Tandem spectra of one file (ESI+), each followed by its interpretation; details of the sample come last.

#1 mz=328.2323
m/z 57.0701 intensité 3;
m/z 81.0697 intensité 3;
m/z 89.0596 intensité 100 C4H9O2+;
m/z 95.0491 intensité 4 C6H7O+;
m/z 95.0857 intensité 4;
m/z 103.0394 intensité 3;
m/z 107.0705 intensité 3;
m/z 107.0858 intensité 4;
m/z 109.1014 intensité 3;
m/z 125.0960 intensité 4;
m/z 133.0857 intensité 75 C6H13O3+;
m/z 177.1118 intensité 21 C8H17O4+;
m/z 185.0810 intensité 3;
m/z 208.8831 intensité 8;
m/z 226.8931 intensité 12;
m/z 236.8766 intensité 3;
m/z 254.8878 intensité 8;
m/z 264.8725 intensité 31;
m/z 282.8842 intensité 17;
m/z 283.1749 intensité 81 C12H27O7+ (C2H7N lost);
m/z 284.1795 intensité 5;
m/z 304.9003 intensité 9
Result: Tentative composition C14H34NO7+. Elutes at 1.0 min.
Structure candidates for C14H30O7 [M+NH4]+, most likely first: CCOCCOCCOCCOCCOCCOCCO 0.28; CCC(O)COCCOCCOCCOCCOCCO 0.07; other 0.65

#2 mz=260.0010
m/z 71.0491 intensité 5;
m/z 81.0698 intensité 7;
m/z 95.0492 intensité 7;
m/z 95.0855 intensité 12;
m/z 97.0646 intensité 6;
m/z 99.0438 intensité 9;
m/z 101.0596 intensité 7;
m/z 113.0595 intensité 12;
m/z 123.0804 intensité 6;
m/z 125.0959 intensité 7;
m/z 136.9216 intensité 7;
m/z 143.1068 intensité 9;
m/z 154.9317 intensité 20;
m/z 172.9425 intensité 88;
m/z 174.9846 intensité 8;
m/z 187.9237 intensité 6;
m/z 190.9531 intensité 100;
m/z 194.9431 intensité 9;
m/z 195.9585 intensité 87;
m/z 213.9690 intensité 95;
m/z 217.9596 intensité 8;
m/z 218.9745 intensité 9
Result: No annotation. Elutes at 1.0 min.

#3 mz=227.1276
m/z 71.0491 intensité 22 C4H7O+;
m/z 81.0699 intensité 21 C6H9+;
m/z 83.0855 intensité 19 C6H11+;
m/z 85.0647 intensité 36 C5H9O+;
m/z 95.0854 intensité 25 C7H11+;
m/z 99.0441 intensité 19 C5H7O2+;
m/z 100.1120 intensité 100;
m/z 107.0854 intensité 25 C8H11+;
m/z 109.1011 intensité 36 C8H13+;
m/z 113.9636 intensité 20;
m/z 121.1011 intensité 20;
m/z 123.0803 intensité 28 C8H11O+;
m/z 131.9741 intensité 24;
m/z 149.0960 intensité 20 C10H13O+ (C2H6O3 lost);
m/z 151.1116 intensité 21 C10H15O+ (C2H4O3 lost);
m/z 163.9400 intensité 39;
m/z 167.0701 intensité 34 C9H11O3+ (C3H8O lost);
m/z 167.1065 intensité 21 C10H15O2+ (C2H4O2 lost);
m/z 181.9506 intensité 37;
m/z 186.9547 intensité 21;
m/z 209.1660 intensité 25;
m/z 227.1251 intensité 30 C12H19O4+ (precursor)
Result: Tentative composition C12H19O4+. The call may need more than this one scan. Elutes at 1.0 min.

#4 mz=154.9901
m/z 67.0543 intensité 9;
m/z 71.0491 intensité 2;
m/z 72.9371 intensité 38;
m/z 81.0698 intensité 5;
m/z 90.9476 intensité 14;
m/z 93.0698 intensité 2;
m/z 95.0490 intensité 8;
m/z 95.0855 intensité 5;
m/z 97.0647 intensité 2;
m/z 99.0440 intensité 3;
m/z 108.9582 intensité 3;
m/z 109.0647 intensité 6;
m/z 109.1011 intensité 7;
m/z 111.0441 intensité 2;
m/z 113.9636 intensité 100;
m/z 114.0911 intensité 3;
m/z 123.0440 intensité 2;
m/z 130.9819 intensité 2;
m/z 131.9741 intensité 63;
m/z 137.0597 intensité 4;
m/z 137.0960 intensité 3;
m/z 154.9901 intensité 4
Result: Likely inorganic or metal-containing ion. Elutes at 1.0 min.

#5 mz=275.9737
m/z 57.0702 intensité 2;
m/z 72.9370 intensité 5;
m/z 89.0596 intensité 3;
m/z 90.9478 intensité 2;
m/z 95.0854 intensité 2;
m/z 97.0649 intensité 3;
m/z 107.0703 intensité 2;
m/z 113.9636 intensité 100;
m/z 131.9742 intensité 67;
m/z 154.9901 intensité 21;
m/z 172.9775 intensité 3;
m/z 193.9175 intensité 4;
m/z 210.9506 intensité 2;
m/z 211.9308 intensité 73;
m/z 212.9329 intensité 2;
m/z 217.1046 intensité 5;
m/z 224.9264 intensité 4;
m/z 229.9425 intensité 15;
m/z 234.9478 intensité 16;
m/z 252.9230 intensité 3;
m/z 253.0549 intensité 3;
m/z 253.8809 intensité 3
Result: Likely inorganic or metal-containing ion. Elutes at 1.0 min.

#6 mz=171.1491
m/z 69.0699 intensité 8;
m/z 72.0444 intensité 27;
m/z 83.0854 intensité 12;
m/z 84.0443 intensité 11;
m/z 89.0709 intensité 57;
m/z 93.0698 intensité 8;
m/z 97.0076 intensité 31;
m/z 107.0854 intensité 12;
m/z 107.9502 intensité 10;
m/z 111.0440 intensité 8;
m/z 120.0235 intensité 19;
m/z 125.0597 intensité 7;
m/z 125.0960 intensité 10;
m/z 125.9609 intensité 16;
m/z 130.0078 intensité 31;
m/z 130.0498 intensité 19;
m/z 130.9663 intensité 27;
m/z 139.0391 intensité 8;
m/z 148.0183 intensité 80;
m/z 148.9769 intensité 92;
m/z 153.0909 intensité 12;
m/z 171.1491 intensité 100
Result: Tentative composition C9H19N2O+. This scan alone may not settle the call. Much of the strong signal is not assigned to this ion. Elutes at 0.9 min.

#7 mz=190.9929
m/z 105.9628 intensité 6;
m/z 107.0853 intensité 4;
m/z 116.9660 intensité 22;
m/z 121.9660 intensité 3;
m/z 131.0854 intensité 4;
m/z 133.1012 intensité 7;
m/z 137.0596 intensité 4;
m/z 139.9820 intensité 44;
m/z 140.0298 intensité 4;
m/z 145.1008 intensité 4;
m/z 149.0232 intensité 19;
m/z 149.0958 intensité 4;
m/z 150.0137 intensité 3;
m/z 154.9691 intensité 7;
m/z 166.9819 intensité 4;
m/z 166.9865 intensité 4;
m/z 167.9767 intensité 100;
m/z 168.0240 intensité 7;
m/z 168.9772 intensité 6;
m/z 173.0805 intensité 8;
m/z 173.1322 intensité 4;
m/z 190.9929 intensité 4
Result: Likely inorganic or metal-containing ion. Elutes at 1.0 min.

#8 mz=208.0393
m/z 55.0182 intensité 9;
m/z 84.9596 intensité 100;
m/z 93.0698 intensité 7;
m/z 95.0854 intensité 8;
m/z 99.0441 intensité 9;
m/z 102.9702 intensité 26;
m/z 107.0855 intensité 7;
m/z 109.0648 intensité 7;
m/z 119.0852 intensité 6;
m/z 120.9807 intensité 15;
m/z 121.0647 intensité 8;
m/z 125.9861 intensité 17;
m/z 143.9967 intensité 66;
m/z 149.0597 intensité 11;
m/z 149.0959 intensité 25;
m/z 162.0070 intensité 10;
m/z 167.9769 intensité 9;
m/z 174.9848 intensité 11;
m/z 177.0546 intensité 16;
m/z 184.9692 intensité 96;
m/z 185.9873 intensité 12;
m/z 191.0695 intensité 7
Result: By mass alone: 55.0182 C3H3O+. Elutes at 0.9 min.

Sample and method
Source given for the study: built environment
MS platform: Q Exactive
Material: metal surface swab
Setting: research building
Surface location: water_fountain
Method: C18 positive ESI Q Exactive Plus
Extract: 50% ethanol
Project: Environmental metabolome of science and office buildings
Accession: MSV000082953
